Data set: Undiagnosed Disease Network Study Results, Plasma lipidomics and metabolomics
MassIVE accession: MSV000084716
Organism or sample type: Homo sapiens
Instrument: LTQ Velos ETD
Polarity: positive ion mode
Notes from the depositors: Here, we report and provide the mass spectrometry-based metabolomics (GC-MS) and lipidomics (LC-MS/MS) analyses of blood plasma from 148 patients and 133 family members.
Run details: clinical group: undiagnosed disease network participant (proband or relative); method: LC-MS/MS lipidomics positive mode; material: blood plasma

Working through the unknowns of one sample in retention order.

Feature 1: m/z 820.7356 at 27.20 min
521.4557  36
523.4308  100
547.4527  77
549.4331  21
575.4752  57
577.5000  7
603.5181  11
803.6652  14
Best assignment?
Best ion formula, uncertain: C51H98NO6+. This scan alone may not settle the call. Much of the strong signal is not assigned to this ion.

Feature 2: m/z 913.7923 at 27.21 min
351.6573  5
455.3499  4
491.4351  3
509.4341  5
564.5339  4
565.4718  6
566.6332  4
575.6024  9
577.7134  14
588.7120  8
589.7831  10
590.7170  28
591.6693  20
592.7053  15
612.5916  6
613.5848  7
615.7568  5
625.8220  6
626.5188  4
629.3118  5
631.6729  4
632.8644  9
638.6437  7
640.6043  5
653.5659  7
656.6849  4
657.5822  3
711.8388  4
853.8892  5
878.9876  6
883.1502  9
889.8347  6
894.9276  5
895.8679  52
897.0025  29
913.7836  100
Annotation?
Best ion formula, uncertain: C57H105N2O6+. Another ion of the same compound would help confirm this.

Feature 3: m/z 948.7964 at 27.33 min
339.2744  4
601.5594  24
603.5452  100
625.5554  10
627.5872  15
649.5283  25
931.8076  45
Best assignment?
Ion formula C61H106NO6+; adduct and structure open.

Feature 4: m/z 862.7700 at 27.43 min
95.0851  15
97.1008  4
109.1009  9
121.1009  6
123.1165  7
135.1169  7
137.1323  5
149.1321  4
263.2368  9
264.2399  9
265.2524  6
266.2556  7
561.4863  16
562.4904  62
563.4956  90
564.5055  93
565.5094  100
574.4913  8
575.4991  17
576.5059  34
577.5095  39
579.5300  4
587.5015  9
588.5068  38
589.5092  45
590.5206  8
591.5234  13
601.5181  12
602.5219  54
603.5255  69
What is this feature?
Best ion formula, uncertain: C54H102NO6+. The selected precursor is its M+2 isotope peak.

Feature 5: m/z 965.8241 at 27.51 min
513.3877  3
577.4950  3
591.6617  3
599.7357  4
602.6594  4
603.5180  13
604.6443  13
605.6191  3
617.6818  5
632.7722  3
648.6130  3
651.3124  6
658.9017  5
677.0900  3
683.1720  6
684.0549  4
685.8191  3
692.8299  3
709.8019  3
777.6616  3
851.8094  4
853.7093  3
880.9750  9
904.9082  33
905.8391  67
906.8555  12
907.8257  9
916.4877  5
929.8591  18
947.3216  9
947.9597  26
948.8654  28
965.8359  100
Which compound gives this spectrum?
Best ion formula, uncertain: C61H109N2O6+. Another ion of the same compound would help confirm this.

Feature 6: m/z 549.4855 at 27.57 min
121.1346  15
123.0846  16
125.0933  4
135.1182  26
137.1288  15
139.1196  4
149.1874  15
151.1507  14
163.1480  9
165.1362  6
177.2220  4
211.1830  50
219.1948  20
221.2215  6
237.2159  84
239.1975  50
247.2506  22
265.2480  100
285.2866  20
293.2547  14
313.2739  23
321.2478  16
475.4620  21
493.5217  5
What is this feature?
Ion formula C35H65O4+; adduct and structure open. This scan alone may not settle the call.

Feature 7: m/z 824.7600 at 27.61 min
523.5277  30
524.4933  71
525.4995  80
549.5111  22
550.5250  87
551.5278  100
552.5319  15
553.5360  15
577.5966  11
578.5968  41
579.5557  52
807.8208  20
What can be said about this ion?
Best ion formula, uncertain: C51H100NO6+. The selected precursor is its M+2 isotope peak.

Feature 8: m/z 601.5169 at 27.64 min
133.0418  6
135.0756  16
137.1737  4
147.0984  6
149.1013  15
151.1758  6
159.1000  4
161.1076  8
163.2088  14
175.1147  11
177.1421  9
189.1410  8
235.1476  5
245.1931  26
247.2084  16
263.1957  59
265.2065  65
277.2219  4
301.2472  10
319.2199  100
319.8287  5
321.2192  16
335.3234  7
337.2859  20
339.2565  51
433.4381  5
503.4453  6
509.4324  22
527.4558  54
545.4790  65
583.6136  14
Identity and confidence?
Best ion formula, uncertain: C39H69O4+. This scan alone may not settle the call. Much of the strong signal is not assigned to this ion.

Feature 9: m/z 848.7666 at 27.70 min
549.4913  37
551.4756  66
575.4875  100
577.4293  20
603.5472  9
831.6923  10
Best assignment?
Best ion formula, uncertain: C53H102NO6+. This scan alone may not settle the call.

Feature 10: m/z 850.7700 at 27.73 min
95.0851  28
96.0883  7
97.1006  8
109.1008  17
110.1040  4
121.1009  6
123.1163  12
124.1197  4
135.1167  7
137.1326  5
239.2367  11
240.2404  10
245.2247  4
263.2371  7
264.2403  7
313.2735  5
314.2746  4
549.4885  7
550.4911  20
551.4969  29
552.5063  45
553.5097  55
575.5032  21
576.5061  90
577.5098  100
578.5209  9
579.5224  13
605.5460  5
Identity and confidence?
Best ion formula, uncertain: C53H102NO6+. The selected precursor is its M+2 isotope peak.

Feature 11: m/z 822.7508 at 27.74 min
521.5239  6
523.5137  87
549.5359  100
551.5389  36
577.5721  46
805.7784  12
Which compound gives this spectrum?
Best ion formula, uncertain: C51H100NO6+. This scan alone may not settle the call.

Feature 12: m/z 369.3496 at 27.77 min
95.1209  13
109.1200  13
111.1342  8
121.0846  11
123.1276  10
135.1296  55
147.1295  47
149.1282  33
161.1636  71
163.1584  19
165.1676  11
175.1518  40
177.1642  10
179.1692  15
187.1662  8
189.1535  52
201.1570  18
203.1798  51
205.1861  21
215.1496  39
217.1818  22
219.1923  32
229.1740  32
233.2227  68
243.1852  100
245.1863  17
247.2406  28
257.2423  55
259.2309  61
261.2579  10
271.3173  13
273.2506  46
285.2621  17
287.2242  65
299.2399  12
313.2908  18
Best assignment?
Ion formula C27H45+; adduct and structure open. This scan alone may not settle the call. Much of the strong signal is not assigned to this ion.

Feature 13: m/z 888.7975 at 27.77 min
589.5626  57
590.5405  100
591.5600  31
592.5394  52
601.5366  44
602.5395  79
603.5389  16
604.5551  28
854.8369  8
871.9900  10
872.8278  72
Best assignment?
Best ion formula, uncertain: C56H106NO6+.

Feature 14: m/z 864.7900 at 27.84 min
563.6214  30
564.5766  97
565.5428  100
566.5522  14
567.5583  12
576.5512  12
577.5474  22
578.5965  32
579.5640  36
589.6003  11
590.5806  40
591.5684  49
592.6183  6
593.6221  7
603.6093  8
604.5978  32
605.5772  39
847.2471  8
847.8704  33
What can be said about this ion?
Best ion formula, uncertain: C54H104NO6+. The selected precursor is its M+2 isotope peak.

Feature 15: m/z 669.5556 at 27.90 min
161.1323  4 (C12H17+)
301.2134  100 (C18H30NaO2+)
302.2167  12
369.3514  12 (C27H45+)
669.5580  87 (precursor)
Best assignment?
Tentatively the lipid CE 18:3 (C45H74O2, [M+Na]+). (p = 0.55)

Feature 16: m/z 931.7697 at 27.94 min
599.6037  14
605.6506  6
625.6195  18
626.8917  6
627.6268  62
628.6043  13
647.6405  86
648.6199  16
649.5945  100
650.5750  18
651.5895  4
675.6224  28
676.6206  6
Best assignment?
Ion formula C59H104NaO6+; adduct and structure open. This scan alone may not settle the call.
